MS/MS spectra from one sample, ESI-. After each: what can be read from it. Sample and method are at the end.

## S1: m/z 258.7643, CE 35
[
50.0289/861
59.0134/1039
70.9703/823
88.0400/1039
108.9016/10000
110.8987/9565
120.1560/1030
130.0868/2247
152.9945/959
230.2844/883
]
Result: Reads as inorganic or metal-containing ion. Confidence 0.80. The spectrum may be mixed. Eluted at 3.2 min.

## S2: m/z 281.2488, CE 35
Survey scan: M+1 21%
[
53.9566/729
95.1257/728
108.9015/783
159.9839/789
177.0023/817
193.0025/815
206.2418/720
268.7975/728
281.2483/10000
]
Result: Best ion formula, uncertain: C18H33O2-. Eluted at 3.2 min.

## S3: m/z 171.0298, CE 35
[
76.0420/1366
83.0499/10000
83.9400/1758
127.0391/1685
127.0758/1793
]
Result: Likely formula C7H8O5 ([M-H]-, ion C7H7O5-). Confidence 0.78. The spectrum may be mixed. Eluted at 3.2 min.
Ranked candidates for C7H8O5 [M-H]-: 2-oxohept-4-enedioate, O=C(O)CC=CCC(=O)C(=O)O 0.13 | 2-(2,6-dioxooxan-4-yl)acetic acid, O=C(O)CC1CC(=O)OC(=O)C1 0.09 | O=C(O)C=CC(O)C=CC(=O)O (in silico) 0.03 | something else 0.75

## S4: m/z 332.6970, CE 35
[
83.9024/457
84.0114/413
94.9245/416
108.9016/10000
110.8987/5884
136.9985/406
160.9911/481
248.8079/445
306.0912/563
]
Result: Reads as inorganic or metal-containing ion. Confidence 0.65. Eluted at 3.2 min.

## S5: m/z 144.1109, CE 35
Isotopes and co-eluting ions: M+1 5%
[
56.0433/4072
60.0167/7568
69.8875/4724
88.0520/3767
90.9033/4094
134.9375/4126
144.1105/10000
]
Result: Best ion formula, uncertain: C8H15O2-. What was isolated is the M+1 isotope of that ion. Eluted at 3.2 min.

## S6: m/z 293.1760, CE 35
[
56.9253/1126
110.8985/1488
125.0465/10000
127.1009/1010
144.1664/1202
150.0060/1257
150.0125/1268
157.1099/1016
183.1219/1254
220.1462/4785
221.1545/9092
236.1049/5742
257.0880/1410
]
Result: Ion formula C17H25O4-; adduct and structure open. A better scan would help confirm this. The spectrum may be mixed. Eluted at 3.2 min.

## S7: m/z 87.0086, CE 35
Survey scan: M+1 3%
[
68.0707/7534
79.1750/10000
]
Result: Ion formula C3H3O3-; adduct and structure open. May be an in-source fragment. Much of the strong signal is not assigned to this ion. Eluted at 3.2 min.

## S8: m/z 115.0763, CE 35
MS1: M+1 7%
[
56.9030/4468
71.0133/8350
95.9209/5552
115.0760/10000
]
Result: Ion formula C6H11O2-; adduct and structure open. A better scan would help confirm this. Eluted at 3.2 min.

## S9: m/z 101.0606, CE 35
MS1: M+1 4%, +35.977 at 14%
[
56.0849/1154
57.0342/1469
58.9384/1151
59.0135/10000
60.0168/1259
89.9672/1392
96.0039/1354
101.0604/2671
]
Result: Losses from the precursor: C3H6 to 59.0135. Ion formula C5H9O2-; adduct and structure open. A better scan would help confirm this. Confidence 0.98. Eluted at 3.2 min.

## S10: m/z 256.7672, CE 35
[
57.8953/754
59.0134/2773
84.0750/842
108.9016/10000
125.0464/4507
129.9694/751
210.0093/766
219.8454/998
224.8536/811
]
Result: Reads as inorganic or metal-containing ion. A better scan would help confirm this. Confidence 0.78. The spectrum may be mixed. Eluted at 3.2 min.

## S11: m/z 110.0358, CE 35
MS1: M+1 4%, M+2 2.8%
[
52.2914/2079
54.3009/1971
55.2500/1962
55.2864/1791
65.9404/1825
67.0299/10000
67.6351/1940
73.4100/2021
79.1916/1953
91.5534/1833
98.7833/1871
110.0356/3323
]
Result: Losses from the precursor: HNCO to 67.0299. Ion formula C4H4N3O-; adduct and structure open. A better scan would help confirm this. Much of the strong signal is not assigned to this ion. Eluted at 3.2 min.

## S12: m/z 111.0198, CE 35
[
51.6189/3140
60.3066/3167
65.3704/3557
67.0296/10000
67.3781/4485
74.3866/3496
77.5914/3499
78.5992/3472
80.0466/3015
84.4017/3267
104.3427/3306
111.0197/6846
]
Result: Losses from the precursor: CO2 to 67.0296. Best ion formula, uncertain: C4H3N2O2-. A better scan would help confirm this. Much of the strong signal is not assigned to this ion. The spectrum may be mixed. Eluted at 3.2 min.

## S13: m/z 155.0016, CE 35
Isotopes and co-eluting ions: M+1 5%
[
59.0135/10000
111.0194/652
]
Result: Best ion formula, uncertain: C3H7O5S-. The call may need more than this one scan. Confidence 0.77. Eluted at 3.2 min.
Ranked candidates for C3H8O5S [M-H]-: LLQ, O=S(=O)(O)CC(O)CO 0.45 | 2,2-dihydroxypropane-1-sulfonic acid, CC(O)(O)CS(=O)(=O)O 0.03 | something else 0.52

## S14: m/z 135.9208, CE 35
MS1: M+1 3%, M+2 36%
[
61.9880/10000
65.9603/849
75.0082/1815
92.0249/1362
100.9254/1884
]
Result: No confident formula. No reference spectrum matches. Eluted at 3.2 min.

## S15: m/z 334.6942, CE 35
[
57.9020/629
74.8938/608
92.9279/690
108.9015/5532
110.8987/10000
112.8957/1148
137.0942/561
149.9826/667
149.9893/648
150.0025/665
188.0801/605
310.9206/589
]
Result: Reads as inorganic or metal-containing ion. Confidence 0.80. Eluted at 3.2 min.

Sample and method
Sample origin: Vibrio cholerae
MS platform: Thermo Fusion Orbitrap
Study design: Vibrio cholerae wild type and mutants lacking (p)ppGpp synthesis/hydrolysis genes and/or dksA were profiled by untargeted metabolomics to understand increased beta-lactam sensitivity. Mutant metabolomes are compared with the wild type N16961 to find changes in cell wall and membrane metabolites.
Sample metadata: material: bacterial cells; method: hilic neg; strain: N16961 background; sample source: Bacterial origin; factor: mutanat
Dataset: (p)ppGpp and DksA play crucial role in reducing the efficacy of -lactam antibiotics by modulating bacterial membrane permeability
